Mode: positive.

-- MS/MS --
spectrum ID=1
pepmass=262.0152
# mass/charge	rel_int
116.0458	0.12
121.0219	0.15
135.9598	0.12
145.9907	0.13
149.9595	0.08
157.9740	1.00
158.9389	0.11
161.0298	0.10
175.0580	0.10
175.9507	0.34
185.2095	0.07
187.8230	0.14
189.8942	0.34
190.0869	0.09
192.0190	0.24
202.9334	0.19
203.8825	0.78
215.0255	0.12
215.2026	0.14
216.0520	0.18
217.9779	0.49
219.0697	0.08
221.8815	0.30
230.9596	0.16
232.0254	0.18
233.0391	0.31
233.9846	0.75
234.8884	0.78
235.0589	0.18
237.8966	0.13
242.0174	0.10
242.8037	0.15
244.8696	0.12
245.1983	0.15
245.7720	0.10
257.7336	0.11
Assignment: Likely inorganic or metal-containing ion. It comes off at 2.6 min.

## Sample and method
Species: Fungi
MS platform: amaZon X
Preparation in this study: Crude extracts of fungal strains in pure culture analysed by UPLC-ESI-MS/MS on an amaZon X ion trap.
Study design: Crude extracts of many fungal strains isolated from plant root endosphere were profiled by UPLC-ESI-MS/MS for chemotaxonomy. Each run is a different strain in pure culture.
Setting: root endosphere isolate
Method: UPLC-ESI-MS/MS, amaZon X
Material: crude extract of pure fungal culture
Project: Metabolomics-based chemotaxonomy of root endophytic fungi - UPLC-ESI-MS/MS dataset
Tags: Endophytes, Fungi
Repository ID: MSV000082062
